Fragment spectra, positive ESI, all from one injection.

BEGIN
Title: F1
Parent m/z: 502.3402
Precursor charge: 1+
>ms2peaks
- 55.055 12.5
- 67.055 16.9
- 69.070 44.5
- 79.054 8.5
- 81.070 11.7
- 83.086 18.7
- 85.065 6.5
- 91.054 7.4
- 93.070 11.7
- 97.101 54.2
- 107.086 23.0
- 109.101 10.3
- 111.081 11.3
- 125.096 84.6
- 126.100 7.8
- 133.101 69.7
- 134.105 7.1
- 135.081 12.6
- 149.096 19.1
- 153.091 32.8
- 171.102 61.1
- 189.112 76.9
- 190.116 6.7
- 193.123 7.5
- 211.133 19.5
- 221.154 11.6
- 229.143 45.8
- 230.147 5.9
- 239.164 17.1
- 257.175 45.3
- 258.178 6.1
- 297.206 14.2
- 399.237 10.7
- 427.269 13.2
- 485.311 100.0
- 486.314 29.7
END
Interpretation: By mass alone: 171.102 C9H15O3+, 153.091 C9H13O2+, 149.096 C10H13O+, 135.081 C9H11O+, 133.101 C10H13+, 125.096 C8H13O+, 111.081 C7H11O+, 109.101 C8H13+, 107.086 C8H11+, 97.101 C7H13+, 93.070 C7H9+, 91.054 C7H7+, 85.065 C5H9O+, 83.086 C6H11+, 81.070 C6H9+, 79.054 C6H7+, 69.070 C5H9+, 67.055 C5H7+, 55.055 C4H7+. RT = 374 s

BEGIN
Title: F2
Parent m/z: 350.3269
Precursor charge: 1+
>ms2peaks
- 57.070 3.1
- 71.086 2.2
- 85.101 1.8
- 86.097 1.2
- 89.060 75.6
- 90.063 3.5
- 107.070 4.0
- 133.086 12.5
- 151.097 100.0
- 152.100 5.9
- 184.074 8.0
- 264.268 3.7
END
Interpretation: [M+NH4]+ of C19H40O4; a weak lead is 2-[2-(2-tridecoxyethoxy)ethoxy]ethanol, CCCCCCCCCCCCCOCCOCCOCCO or something close to it. RT = 374 s.
Fragment ions: 151.097 C6H15O4+
Structure candidates for C19H40O4 [M+NH4]+, most likely first: 2-[2-(2-tridecoxyethoxy)ethoxy]ethanol, CCCCCCCCCCCCCOCCOCCOCCO 0.50; 2-[2-(2-tridecan-2-yloxyethoxy)ethoxy]ethanol, CCCCCCCCCCCC(C)OCCOCCOCCO 0.09; none of these 0.41

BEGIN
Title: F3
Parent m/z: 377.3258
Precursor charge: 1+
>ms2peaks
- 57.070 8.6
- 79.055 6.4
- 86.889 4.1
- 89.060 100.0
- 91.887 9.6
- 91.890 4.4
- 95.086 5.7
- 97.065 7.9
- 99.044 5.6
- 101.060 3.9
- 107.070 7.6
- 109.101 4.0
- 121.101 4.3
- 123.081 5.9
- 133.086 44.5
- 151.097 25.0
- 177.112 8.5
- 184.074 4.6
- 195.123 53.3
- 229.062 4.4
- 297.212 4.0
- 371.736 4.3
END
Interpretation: [M+H]+ of C21H44O5; a weak lead is 2-[2-[2-(2-tridecoxyethoxy)ethoxy]ethoxy]ethanol, CCCCCCCCCCCCCOCCOCCOCCOCCO or something close to it. Class: Organooxygen compounds. RT = 375 s.
Fragment ions: 57.070 C4H9+; 79.055 C6H7+; 95.086 C7H11+; 97.065 C6H9O+; 99.044 C5H7O2+; 107.070 C4H11O3+; 109.101 C8H13+; 121.101 C9H13+; 123.081 C8H11O+; 151.097 C6H15O4+; 195.123 C8H19O5+
Structure candidates for C21H44O5 [M+H]+, most likely first: 2-[2-[2-(2-tridecoxyethoxy)ethoxy]ethoxy]ethanol, CCCCCCCCCCCCCOCCOCCOCCOCCO 0.58; none of these 0.42

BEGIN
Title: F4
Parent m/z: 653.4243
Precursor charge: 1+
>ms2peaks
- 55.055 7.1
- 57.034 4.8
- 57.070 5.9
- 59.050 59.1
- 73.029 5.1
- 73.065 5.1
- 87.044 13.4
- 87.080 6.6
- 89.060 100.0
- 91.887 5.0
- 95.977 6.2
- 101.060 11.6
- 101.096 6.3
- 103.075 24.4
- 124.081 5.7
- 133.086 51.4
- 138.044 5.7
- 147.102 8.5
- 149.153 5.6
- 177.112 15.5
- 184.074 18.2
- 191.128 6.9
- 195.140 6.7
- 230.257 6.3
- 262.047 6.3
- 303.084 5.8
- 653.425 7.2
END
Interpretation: By mass alone: 147.102 C7H15O3+, 133.086 C6H13O3+, 103.075 C5H11O2+, 101.096 C6H13O+, 101.060 C5H9O2+, 89.060 C4H9O2+, 87.080 C5H11O+, 87.044 C4H7O2+, 73.065 C4H9O+, 73.029 C3H5O2+, 59.050 C3H7O+, 57.070 C4H9+, 55.055 C4H7+. RT = 375 s

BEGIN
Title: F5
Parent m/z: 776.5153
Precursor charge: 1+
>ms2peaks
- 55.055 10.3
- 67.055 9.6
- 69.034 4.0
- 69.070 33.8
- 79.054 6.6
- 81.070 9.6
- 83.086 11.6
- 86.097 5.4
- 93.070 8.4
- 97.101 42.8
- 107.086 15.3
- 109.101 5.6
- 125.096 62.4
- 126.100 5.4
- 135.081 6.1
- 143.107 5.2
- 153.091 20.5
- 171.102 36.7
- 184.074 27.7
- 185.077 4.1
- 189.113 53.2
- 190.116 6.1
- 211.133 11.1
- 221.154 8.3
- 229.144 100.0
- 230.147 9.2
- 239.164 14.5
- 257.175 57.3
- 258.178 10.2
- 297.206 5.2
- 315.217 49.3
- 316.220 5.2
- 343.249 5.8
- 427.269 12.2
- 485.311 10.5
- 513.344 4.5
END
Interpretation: C40H74NO13+; most likely C40H70O13 as [M+NH4]+. No structure assigned. RT = 376 s.
Fragment ions: 55.055 C4H7+; 67.055 C5H7+; 69.034 C4H5O+; 69.070 C5H9+; 79.054 C6H7+; 81.070 C6H9+; 83.086 C6H11+; 93.070 C7H9+; 97.101 C7H13+; 107.086 C8H11+; 109.101 C8H13+; 125.096 C8H13O+; 135.081 C9H11O+; 143.107 C8H15O2+; 153.091 C9H13O2+; 171.102 C9H15O3+; 184.074 C9H12O4+•; 189.113 C9H17O4+; 211.133 C12H19O3+; 221.154 C14H21O2+; 229.144 C12H21O4+; 239.164 C14H23O3+; 257.175 C14H25O4+; 297.206 C17H29O4+; 315.217 C17H31O5+; 343.249 C19H35O5+; 427.269 C23H39O7+; 485.311 C26H45O8+; 513.344 C28H49O8+

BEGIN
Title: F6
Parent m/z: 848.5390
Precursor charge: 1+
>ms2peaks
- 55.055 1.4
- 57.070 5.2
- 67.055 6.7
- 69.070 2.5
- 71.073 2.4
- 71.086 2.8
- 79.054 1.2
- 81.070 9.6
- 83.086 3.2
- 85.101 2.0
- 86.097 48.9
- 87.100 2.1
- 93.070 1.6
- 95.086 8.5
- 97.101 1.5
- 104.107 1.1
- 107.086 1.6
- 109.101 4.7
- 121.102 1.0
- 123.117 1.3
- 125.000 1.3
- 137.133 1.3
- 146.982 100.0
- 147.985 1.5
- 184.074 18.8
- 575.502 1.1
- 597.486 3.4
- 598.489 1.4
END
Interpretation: By mass alone: 95.086 C7H11+, 86.097 C5H12N+, 81.070 C6H9+, 67.055 C5H7+, 57.070 C4H9+. RT = 376 s

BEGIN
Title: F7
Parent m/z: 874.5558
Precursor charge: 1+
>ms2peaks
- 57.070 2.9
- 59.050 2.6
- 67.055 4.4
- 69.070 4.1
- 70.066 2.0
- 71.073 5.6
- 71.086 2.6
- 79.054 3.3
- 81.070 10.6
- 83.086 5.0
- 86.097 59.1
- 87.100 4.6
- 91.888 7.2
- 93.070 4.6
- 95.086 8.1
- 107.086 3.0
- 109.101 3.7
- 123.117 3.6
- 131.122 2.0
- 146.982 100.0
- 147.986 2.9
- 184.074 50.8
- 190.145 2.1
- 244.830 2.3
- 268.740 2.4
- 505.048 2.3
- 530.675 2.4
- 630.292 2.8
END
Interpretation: By mass alone: 95.086 C7H11+, 86.097 C5H12N+, 83.086 C6H11+, 81.070 C6H9+. RT = 378 s

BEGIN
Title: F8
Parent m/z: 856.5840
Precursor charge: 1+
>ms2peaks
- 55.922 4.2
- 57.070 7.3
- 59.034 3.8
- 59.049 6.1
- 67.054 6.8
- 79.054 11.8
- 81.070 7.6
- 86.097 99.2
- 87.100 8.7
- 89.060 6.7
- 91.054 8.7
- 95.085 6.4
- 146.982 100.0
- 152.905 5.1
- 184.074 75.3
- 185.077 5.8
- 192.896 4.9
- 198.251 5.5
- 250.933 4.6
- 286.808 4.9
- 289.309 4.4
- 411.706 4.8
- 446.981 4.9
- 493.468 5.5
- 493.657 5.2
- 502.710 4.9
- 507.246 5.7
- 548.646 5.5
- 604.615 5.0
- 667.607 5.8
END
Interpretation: Ion formula probably C48H84NNaO8P+. Class: Glycerophospholipids. RT = 380 s.
Fragment ions: 57.070 C4H9+; 59.049 C3H7O+; 67.054 C5H7+; 79.054 C6H7+; 81.070 C6H9+; 86.097 C5H12N+; 91.054 C7H7+; 95.085 C7H11+; 146.982 C2H5NaO4P+

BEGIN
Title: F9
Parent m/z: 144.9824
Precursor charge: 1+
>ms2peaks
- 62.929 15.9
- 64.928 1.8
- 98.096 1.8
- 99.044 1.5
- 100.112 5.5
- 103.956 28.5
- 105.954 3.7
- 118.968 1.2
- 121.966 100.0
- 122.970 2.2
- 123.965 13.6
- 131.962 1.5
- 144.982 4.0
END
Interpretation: Reads as inorganic or metal-containing ion. RT = 381 s

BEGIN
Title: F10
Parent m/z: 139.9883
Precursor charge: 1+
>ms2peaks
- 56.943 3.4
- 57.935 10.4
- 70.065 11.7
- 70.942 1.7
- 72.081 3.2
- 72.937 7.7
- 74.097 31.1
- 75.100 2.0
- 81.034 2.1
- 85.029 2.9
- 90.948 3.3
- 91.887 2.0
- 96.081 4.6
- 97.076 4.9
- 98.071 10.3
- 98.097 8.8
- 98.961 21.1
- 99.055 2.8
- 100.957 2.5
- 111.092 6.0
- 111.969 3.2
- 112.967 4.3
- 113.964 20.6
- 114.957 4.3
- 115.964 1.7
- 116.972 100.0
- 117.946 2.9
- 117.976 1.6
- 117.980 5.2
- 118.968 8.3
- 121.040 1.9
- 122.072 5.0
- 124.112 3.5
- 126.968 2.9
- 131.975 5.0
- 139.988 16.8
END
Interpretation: Reads as inorganic or metal-containing ion. RT = 382 s

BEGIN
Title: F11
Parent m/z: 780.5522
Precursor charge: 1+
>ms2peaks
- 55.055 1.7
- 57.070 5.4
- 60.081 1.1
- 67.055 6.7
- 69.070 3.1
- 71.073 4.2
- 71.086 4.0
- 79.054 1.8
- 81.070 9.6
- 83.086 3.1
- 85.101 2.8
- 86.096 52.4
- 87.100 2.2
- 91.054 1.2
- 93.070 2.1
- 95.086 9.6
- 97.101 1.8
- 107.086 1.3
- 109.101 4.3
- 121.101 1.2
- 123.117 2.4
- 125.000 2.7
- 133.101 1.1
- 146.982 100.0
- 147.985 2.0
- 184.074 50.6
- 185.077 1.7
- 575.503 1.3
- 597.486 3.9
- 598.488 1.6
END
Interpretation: Ion formula probably C44H79NO8P+. Class: Glycerophospholipids. RT = 383 s.
Fragment ions: 57.070 C4H9+; 67.055 C5H7+; 81.070 C6H9+; 86.096 C5H12N+; 95.086 C7H11+; 109.101 C8H13+; 184.074 C5H15NO4P+

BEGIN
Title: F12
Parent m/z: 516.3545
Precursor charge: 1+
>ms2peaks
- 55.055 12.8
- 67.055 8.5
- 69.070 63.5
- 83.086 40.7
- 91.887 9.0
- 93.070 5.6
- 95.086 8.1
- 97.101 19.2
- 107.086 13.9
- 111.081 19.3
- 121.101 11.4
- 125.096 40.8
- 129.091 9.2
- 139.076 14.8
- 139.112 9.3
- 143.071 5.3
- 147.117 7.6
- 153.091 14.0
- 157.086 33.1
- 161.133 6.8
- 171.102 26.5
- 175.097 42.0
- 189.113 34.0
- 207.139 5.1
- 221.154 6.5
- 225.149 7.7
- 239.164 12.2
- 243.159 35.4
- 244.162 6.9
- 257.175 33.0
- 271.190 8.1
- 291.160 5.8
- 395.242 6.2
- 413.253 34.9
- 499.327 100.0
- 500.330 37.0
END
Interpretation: Ion formula probably C27H50NO8+. RT = 385 s.
Fragment ions: 55.055 C4H7+; 67.055 C5H7+; 69.070 C5H9+; 83.086 C6H11+; 93.070 C7H9+; 95.086 C7H11+; 97.101 C7H13+; 107.086 C8H11+; 111.081 C7H11O+; 121.101 C9H13+; 125.096 C8H13O+; 129.091 C7H13O2+; 139.076 C8H11O2+; 139.112 C9H15O+; 143.071 C7H11O3+; 147.117 C11H15+; 153.091 C9H13O2+; 157.086 C8H13O3+; 161.133 C12H17+; 171.102 C9H15O3+; 175.097 C8H15O4+; 189.113 C9H17O4+; 207.139 C13H19O2+; 221.154 C14H21O2+; 225.149 C13H21O3+; 239.164 C14H23O3+; 243.159 C13H23O4+; 257.175 C14H25O4+; 271.190 C15H27O4+; 413.253 C22H37O7+; 499.327 C27H47O8+ loss of NH3

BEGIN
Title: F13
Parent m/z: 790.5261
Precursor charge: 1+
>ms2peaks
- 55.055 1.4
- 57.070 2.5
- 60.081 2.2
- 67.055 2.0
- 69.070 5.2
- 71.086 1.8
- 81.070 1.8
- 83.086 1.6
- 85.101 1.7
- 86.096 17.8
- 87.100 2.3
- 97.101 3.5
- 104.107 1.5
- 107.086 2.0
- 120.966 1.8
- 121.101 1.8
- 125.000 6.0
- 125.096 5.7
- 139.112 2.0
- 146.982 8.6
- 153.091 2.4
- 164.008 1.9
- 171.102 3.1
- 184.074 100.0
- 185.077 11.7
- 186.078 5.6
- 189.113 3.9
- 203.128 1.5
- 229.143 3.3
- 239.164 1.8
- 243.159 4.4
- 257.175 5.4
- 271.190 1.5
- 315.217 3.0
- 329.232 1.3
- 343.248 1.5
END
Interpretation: Ion formula probably C41H77NO11P+. A better scan would help confirm this. RT = 385 s.
Fragment ions: 69.070 C5H9+; 86.096 C5H12N+; 125.000 C2H6O4P+; 125.096 C8H13O+; 184.074 C5H15NO4P+; 243.159 C13H23O4+; 257.175 C14H25O4+
Structure candidates for C41H77NO11P [M+H]+, most likely first: CCCCCCCCCCCCCCC(=O)OCC(COP(=O)(O)OCC[N+](C)(C)C)OC(=O)CC=CCC1C(O)CC(O)C1C=CC(O)CCCCC 0.06; CCCCCCCCCCCCCCC(=O)OC(COC(=O)CC=CCC1C(O)CC(O)C1C=CC(O)CCCCC)COP(=O)(O)OCC[N+](C)(C)C 0.05; CCCCCCCCCCCCCCCC(=O)OCC(COP(=O)(O)OCC[N+](C)(C)C)OC(=O)CCCCCCCC(C=CC=O)OC1CCCCO1 0.03; none of these 0.86

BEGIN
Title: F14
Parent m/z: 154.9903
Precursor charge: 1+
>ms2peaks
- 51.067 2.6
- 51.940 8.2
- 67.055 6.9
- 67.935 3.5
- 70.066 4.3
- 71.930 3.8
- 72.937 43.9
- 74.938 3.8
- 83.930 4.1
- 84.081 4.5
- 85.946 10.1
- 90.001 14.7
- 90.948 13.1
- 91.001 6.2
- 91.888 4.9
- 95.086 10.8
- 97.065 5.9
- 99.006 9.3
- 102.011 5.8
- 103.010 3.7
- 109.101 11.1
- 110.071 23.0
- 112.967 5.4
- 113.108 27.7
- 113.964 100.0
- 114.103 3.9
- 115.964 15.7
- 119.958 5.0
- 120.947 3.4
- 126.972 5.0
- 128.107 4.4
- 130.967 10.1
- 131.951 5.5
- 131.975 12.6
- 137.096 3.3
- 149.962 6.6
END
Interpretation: Probably not a sample metabolite as such: iron adduct ion, FeC4H7N2O+. RT = 386 s

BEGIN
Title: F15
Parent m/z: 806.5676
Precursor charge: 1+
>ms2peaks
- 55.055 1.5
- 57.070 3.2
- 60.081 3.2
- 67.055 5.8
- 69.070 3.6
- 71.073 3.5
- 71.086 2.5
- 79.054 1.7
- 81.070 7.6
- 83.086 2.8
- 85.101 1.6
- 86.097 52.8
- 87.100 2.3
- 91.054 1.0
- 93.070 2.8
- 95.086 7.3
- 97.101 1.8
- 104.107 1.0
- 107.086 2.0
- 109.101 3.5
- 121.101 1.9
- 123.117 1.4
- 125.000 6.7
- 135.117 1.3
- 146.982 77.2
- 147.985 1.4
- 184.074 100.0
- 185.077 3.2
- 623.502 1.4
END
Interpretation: Probably PC 38:6, C46H80NO8P, as [M+H]+. RT = 387 s.
Fragment ions: 67.055 C5H7+; 81.070 C6H9+; 86.097 C5H12N+; 95.086 C7H11+; 125.000 C2H6O4P+; 184.074 C5H15NO4P+

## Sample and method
Organism: Homo sapiens
Instrument: Q Exactive
Study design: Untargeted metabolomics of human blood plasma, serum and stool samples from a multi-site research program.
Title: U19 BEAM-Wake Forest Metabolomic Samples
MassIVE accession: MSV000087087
